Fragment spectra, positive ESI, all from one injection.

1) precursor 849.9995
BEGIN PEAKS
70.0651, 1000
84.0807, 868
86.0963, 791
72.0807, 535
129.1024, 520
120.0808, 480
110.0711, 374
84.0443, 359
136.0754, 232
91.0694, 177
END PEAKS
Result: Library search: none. No formula scored well. By mass alone: 136.0754 C8H10NO+, 120.0808 C8H10N+, 110.0711 C5H8N3+, 86.0963 C5H12N+, 84.0807 C5H10N+, 84.0443 C4H6NO+, 72.0807 C4H10N+, 70.0651 C4H8N+. Often a marker: 136.0754 (tyrosine immonium), 120.0808 (phenylalanine immonium), 110.0711 (histidine immonium); isomers are possible. Observed at 4.8 min.

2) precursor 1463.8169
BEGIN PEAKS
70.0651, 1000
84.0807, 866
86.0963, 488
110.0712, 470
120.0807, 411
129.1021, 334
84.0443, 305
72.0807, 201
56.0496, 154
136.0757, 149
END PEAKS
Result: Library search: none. No formula scored well. By mass alone: 136.0757 C8H10NO+, 120.0807 C8H10N+, 110.0712 C5H8N3+, 86.0963 C5H12N+, 84.0807 C5H10N+, 84.0443 C4H6NO+, 72.0807 C4H10N+, 70.0651 C4H8N+, 56.0496 C3H6N+. Often a marker: 120.0807 (phenylalanine immonium), 110.0712 (histidine immonium), 86.0963 (leucine or isoleucine immonium); isomers are possible. Observed at 4.9 min.

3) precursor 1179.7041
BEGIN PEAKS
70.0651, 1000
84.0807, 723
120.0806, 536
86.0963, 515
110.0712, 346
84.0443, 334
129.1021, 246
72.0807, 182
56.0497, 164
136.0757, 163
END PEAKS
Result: Likely formula C27H51N5O7S ([2M+H]+, ion C54H103N10O14S2+). Another ion of the same compound would help confirm this. (p = 0.72). Observed at 4.8 min.
Peak formulas, by exact mass: 56.0497: C3H6N+; 70.0651: C4H8N+; 72.0807: C4H10N+; 84.0443: C4H6NO+; 84.0807: C5H10N+; 86.0963: C5H12N+; 110.0712: C5H8N3+; 120.0806: C8H10N+; 136.0757: C8H10NO+

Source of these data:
Organism or sample type: Mus musculus
Instrument: Q Exactive
Material: feces
Extract: 70% methanol
Genotype: wild type
Title: BAAT knockout mouse metabolome
Keywords: Mouse, bile acid, BAAT
Accession: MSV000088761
